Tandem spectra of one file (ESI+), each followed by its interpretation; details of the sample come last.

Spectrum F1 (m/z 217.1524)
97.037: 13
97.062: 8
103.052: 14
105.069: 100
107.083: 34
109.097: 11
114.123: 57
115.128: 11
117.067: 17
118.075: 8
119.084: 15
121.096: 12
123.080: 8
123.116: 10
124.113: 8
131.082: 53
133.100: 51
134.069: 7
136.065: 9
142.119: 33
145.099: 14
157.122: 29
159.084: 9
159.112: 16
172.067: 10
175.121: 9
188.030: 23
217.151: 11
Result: Unassigned. Retention 3.2 min.

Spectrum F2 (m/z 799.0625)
109.026: 5
201.117: 3
219.027: 2
220.025: 2
235.025: 6
247.017: 2
263.019: 4
273.003: 5
275.017: 8 <C13H7O7+>
291.005: 2
300.998: 5
303.029: 3
319.006: 18
320.013: 4
321.018: 2
337.018: 100 <C14H9O10+>
338.021: 20
363.195: 2
365.191: 3
399.034: 2
411.229: 2
441.252: 2
463.050: 6 <C20H15O13+>
799.063: 32 <C34H23O23+ precursor>
Result: Ion C34H23O23+, likely [M+H]+ of C34H22O23; structure open. Likely class: Tannins. Confidence 0.82. Retention 3.2 min.

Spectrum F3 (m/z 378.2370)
105.067: 15
107.046: 8 <C2H7N2O3+>
107.079: 8
109.097: 10
120.077: 100 <C3H10N3O2+>
136.072: 22 <C3H10N3O3+>
143.075: 8
149.129: 9 <C6H17N2O2+>
152.054: 18
159.113: 10 <C7H15N2O2+>
166.085: 12 <C9H12NO2+>
176.104: 27
179.067: 9
185.161: 67
186.161: 13 <C9H20N3O+>
193.124: 11
194.118: 11 <C11H16NO2+>
195.100: 9
197.091: 9 <C9H13N2O3+>
213.159: 20 <C11H21N2O2+>
219.143: 11
221.126: 12
227.141: 9
229.150: 12
233.151: 18 <C10H21N2O4+>
257.099: 15
361.157: 10
363.184: 11
Result: Ion C20H32N3O4+, likely [M+H]+ of C20H31N3O4; structure open. A better scan would help confirm this. Confidence 0.77. Retention 3.2 min.
Possible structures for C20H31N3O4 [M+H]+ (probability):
Val-Ile-Phe, CCC(C)C(NC(=O)C(N)C(C)C)C(=O)NC(Cc1ccccc1)C(=O)O (0.18)
Val-Leu-Phe, CC(C)CC(NC(=O)C(N)C(C)C)C(=O)NC(Cc1ccccc1)C(=O)O (0.17)
Ile-Val-Phe, CCC(C)C(N)C(=O)NC(C(=O)NC(Cc1ccccc1)C(=O)O)C(C)C (0.06)
Leu-Val-Phe, CC(C)CC(N)C(=O)NC(C(=O)NC(Cc1ccccc1)C(=O)O)C(C)C (0.04)
other (0.55)

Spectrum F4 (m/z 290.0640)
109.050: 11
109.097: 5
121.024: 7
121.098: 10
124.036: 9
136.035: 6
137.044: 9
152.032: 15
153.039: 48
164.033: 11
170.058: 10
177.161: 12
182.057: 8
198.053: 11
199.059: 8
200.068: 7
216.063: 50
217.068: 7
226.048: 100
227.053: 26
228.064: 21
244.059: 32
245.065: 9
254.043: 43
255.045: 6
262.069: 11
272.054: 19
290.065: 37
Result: [M+H]+ of C14H11NO6; a weak lead is 3-(5-carboxy-2-hydroxyanilino)-4-hydroxybenzoic acid, O=C(O)c1ccc(O)c(Nc2cc(C(=O)O)ccc2O)c1 or something close to it. Retention 3.3 min.

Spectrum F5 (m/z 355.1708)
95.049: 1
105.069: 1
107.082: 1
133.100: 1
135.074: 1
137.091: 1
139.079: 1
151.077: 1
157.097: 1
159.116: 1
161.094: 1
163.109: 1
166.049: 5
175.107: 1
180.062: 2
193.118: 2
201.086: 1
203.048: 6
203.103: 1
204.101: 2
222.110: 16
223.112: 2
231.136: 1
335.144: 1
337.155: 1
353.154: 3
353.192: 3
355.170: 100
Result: Neutral losses: C6H10O5 to 193.118. By mass alone: 159.116 C12H15+, 107.082 C3H11N2O2+. Retention 3.3 min.

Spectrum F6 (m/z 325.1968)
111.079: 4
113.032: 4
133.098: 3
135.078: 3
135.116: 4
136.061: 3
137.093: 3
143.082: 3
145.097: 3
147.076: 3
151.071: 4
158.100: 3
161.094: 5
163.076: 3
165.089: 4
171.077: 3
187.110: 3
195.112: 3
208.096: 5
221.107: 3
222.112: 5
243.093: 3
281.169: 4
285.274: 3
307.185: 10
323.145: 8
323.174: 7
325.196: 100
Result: Neutral losses: H2O to 307.185. By mass alone: 147.076 C5H11N2O3+, 145.097 C6H13N2O2+. Retention 3.2 min.

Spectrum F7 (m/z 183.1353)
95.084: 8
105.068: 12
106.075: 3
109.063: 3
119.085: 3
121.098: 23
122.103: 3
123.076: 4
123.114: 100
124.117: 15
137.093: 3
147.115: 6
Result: Neutral losses: C2H4O2 to 123.114. Formula candidates: C9H20NaO2+ (54% of fragment height). Retention 3.1 min.

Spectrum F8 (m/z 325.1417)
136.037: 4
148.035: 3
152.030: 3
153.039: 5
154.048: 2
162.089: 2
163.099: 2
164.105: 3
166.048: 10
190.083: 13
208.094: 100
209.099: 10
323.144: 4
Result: Formula candidates: C12H25N2O6S+ (69% of fragment height); C13H26O7P+ (56% of fragment height). Retention 3.2 min.

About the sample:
Sample origin: Atta texana
Acquired on: maXis
This injection: setting: fungus garden layer A; material: fungus garden; method: C18 reversed phase LC, maXis Q-TOF, ESI positive; extract: dichloromethane-methanol (2:1)
Title: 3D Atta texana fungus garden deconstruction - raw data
